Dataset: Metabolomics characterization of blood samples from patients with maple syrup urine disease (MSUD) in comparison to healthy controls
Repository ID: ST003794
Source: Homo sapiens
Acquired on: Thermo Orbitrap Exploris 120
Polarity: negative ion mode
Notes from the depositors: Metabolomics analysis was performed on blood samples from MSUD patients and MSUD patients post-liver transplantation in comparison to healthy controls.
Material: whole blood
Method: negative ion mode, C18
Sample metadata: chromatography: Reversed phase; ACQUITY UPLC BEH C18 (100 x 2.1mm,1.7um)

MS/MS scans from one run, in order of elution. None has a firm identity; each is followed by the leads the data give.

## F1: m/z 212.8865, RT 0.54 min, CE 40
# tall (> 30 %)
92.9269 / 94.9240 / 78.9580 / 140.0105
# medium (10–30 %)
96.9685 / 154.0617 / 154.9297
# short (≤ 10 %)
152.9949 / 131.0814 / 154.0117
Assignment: Reads as inorganic or metal-containing ion. This scan alone may not settle the call. Estimated probability 0.78.

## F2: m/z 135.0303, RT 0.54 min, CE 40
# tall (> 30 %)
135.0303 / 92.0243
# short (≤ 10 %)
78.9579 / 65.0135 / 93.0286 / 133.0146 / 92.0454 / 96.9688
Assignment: The ion is C5H3N4O-. This scan alone may not settle the call. Estimated probability 0.98.
Peaks:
  65.0135 C3HN2- loss of C2H2N2O
  92.0243 C4H2N3- loss of HNCO
  135.0303 C5H3N4O- (precursor)

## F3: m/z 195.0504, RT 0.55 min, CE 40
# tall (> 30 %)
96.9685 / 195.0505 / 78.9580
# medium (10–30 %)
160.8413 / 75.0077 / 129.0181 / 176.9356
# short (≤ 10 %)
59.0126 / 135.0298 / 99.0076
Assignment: The ion is C6H11O7-. This scan alone may not settle the call. Some main peaks are unassigned, so the spectrum may be mixed. The spectrum may be mixed.

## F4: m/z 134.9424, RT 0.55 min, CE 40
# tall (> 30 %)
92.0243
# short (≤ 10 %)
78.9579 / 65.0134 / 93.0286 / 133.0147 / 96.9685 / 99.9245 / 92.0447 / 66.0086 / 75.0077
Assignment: Reads as inorganic or metal-containing ion. This scan alone may not settle the call. Estimated probability 0.78. The spectrum may be mixed.

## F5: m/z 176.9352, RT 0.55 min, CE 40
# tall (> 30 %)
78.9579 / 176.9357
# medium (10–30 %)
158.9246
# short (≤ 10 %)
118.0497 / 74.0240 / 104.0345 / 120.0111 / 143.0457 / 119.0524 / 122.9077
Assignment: Losses from the precursor: H2O to 158.9246, H3PO4 to 78.9579.

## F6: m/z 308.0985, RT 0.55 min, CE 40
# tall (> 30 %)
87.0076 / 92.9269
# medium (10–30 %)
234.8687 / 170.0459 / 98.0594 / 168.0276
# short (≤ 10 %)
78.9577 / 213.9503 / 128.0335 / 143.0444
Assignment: The ion is C11H18NO9-. This scan alone may not settle the call.

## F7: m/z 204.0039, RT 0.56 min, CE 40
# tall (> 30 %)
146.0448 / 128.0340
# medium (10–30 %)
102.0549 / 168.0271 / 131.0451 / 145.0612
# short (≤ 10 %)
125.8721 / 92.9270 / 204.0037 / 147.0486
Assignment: Losses from the precursor: HCl to 168.0271.

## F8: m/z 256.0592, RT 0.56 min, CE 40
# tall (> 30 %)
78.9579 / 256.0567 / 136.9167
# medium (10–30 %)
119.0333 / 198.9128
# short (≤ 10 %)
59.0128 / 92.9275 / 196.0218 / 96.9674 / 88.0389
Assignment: Tentatively N-acetylglucosamine, CC(=O)NC1C(O)OC(CO)C(O)C1O or a related isomer (C8H15NO6, [M+Cl]-). Class: Organooxygen compounds. This scan alone may not settle the call. Estimated probability 0.59.
Peaks:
  59.0128 C2H3O2- loss of C6H12ClNO4
  78.9579 CClO2- loss of C7H15NO4
  88.0389 C3H6NO2- loss of C5H9ClO4
  119.0333 C4H7O4- loss of C4H8ClNO2
  256.0567 C8H15ClNO6- (precursor)
Ranked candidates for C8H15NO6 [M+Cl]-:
  N-acetylglucosamine, CC(=O)NC1C(O)OC(CO)C(O)C1O 0.15
  N-Acetyl-D-Mannosamine, CC(=O)NC(C=O)C(O)C(O)C(O)CO 0.15
  none of these 0.70

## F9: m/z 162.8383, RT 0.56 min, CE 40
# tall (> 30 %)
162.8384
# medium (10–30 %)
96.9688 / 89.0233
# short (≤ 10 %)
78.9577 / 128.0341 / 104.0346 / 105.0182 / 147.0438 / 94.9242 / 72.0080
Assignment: Unknown.

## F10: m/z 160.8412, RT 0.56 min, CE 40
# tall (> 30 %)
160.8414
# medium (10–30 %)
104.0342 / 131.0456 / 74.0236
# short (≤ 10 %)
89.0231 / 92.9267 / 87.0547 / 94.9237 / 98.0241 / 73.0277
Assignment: No confident match or formula.

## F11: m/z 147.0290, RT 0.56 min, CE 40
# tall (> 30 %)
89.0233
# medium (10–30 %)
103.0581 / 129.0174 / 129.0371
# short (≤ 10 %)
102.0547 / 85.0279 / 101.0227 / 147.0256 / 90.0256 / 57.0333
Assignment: Ion formula probably C5H7O5-. This spectrum alone may not be enough to confirm it. Estimated probability 0.53. The spectrum may be mixed.
Peaks:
  85.0279 C4H5O2- loss of CH2O3
  89.0233 C3H5O3- loss of C2H2O2
  129.0174 C5H5O4- loss of H2O

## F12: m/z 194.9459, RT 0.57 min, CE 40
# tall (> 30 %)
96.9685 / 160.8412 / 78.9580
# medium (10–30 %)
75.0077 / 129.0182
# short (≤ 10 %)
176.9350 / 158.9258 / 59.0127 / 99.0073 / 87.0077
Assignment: Reads as salt cluster ion (C2H5O6PK-). Estimated probability 0.97.

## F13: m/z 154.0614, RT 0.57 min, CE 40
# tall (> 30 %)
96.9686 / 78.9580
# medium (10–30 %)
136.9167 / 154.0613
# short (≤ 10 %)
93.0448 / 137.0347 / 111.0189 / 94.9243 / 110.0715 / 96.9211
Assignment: The ion is C6H8N3O2-. Some main peaks are unassigned, so the spectrum may be mixed.

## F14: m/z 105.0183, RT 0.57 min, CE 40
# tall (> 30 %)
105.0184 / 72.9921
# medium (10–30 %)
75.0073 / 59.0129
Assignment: Ion formula probably C3H5O4-. Estimated probability 0.85.
Peaks:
  59.0129 C2H3O2- loss of CH2O2
  72.9921 C2HO3- loss of CH4O
  75.0073 C2H3O3- loss of CH2O
  105.0184 C3H5O4- (precursor)

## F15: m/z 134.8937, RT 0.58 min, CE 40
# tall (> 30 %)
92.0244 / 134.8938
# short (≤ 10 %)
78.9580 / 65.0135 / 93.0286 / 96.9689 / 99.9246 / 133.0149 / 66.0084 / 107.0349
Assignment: Reads as inorganic or metal-containing ion. This scan alone may not settle the call. Estimated probability 0.78. The spectrum may be mixed.

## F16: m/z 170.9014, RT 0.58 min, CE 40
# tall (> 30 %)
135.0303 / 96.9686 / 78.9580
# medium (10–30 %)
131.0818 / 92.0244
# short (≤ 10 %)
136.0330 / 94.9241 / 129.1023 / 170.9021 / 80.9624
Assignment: Reads as inorganic or metal-containing ion. Estimated probability 0.80. The spectrum may be mixed.

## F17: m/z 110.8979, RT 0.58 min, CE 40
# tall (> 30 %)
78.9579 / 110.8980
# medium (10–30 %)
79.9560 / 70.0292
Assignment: Reads as inorganic or metal-containing ion. Estimated probability 0.80. The spectrum may be mixed.

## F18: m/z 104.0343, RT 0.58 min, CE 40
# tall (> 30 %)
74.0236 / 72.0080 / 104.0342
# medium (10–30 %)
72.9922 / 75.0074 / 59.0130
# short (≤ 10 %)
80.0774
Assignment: Likely formula C3H7NO3 ([M-H]-, ion C3H6NO3-). Estimated probability 0.90.
Peaks:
  59.0130 C2H3O2- loss of CH3NO
  72.0080 C2H2NO2- loss of CH4O
  72.9922 C2HO3- loss of CH5N
  74.0236 C2H4NO2- loss of CH2O
  75.0074 C2H3O3- loss of CH3N
  104.0342 C3H6NO3- (precursor)
Ranked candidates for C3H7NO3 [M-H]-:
  SERINE, NC(CO)C(=O)O 0.33
  2,3-dihydroxypropanamide, NC(=O)C(O)CO 0.13
  none of these 0.54

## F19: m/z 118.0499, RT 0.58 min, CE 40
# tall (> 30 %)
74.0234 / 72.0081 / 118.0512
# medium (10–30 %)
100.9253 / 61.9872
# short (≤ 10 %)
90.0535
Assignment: Losses from the precursor: C2H6O to 72.0081, C4H8 to 61.9872.

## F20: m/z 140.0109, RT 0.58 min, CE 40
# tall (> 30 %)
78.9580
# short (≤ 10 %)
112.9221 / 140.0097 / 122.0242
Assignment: Likely formula C2H8NO4P ([M-H]-, ion C2H7NO4P-). Class: Organic phosphoric acids and derivatives. Estimated probability 0.90.
Peaks:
  78.9580 O3P- loss of C2H7NO
  140.0097 C2H7NO4P- (precursor)
Ranked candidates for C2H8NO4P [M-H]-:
  Ethanolamine phosphate, NCCOP(=O)(O)O 0.31
  [methoxy(methyl)amino]phosphonic acid, CON(C)P(=O)(O)O 0.05
  none of these 0.64

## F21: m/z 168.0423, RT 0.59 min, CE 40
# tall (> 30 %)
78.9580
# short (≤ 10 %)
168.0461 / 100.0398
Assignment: Tentatively Demanyl phosphate, CN(C)CCOP(=O)(O)O (C4H12NO4P, [M-H]-). Estimated probability 0.67.
Peaks:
  78.9580 O3P- loss of C4H11NO
Ranked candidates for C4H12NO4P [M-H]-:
  Demanyl phosphate, CN(C)CCOP(=O)(O)O 0.67
  none of these 0.33

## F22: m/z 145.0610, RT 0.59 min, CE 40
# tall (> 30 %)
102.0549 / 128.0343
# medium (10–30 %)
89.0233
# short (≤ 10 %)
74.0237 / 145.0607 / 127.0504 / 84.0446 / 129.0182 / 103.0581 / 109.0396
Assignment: Likely formula C5H10N2O3 ([M-H]-, ion C5H9N2O3-). Estimated probability 0.84.
Peaks:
  74.0237 C2H4NO2- loss of C3H5NO
  84.0446 C4H6NO- loss of CH3NO2
  89.0233 C3H5O3- loss of C2H4N2
  102.0549 C4H8NO2- loss of HNCO
  127.0504 C5H7N2O2- loss of H2O
  128.0343 C5H6NO3- loss of NH3
  145.0607 C5H9N2O3- (precursor)

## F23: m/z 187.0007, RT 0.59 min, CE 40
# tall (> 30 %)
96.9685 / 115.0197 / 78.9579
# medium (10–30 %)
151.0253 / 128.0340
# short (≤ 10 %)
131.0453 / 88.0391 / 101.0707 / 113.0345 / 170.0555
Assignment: Unknown.

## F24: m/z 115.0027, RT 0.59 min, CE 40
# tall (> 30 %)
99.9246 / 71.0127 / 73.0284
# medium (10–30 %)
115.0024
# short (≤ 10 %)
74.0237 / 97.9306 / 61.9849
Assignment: Losses from the precursor: CO2 to 71.0127.

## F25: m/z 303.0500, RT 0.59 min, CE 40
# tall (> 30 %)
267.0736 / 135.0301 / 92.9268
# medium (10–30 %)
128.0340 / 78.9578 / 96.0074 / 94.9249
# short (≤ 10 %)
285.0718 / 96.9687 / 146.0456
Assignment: Tentatively Inosine, O=c1nc[nH]c2c1ncn2C1OC(CO)C(O)C1O (C10H12N4O5, [M+Cl]-). Estimated probability 0.60.
Peaks:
  78.9578 CClO2-
  96.9687 CH2ClO3-
  128.0340 C5H6NO3- loss of C5H6ClN3O2
  135.0301 C5H3N4O- loss of C5H9ClO4
  146.0456 C5H8NO4- loss of C5H4ClN3O
Ranked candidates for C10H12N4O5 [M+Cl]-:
  Inosine, O=c1nc[nH]c2c1ncn2C1OC(CO)C(O)C1O 0.60
  Allopurinol riboside, OCC1OC(n2ncc3c(O)ncnc32)C(O)C1O 0.03
  none of these 0.37

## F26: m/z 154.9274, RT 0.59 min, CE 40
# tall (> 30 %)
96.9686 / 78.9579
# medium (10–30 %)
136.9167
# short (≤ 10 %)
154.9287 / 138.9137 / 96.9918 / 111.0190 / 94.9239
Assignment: Reads as inorganic or metal-containing ion. Estimated probability 0.80.

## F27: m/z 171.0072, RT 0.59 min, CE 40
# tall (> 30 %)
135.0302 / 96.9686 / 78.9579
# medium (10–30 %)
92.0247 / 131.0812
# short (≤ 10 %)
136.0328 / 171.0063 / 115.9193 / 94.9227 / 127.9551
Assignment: The ion is C5H4ClN4O-. This ion alone may not settle the call. Some main peaks are unassigned, so the spectrum may be mixed.

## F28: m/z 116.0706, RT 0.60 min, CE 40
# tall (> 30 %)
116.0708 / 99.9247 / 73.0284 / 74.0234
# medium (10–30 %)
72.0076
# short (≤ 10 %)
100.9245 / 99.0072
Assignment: Likely formula C5H11NO2 ([M-H]-, ion C5H10NO2-).

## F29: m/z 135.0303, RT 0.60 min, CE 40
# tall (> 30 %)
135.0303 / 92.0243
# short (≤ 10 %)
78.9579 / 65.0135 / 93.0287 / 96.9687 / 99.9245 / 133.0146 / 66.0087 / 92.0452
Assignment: The ion is C5H3N4O-. Class: Imidazopyrimidines. This scan alone may not settle the call. Estimated probability 0.96.
Peaks:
  65.0135 C3HN2- loss of C2H2N2O
  92.0243 C4H2N3- loss of HNCO
  135.0303 C5H3N4O- (precursor)

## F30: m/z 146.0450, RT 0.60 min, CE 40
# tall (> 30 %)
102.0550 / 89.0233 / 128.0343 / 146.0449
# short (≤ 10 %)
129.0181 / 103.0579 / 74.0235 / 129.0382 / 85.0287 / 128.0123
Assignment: Likely formula C5H9NO4 ([M-H]-, ion C5H8NO4-). Estimated probability 0.87.
Peaks:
  74.0235 C2H4NO2- loss of C3H4O2
  89.0233 C3H5O3- loss of C2H3NO
  102.0550 C4H8NO2- loss of CO2
  128.0343 C5H6NO3- loss of H2O
  129.0181 C5H5O4- loss of NH3
  146.0449 C5H8NO4- (precursor)
Ranked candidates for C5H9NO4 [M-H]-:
  glutamic acid, NC(CCC(=O)O)C(=O)O 0.38
  none of these 0.62
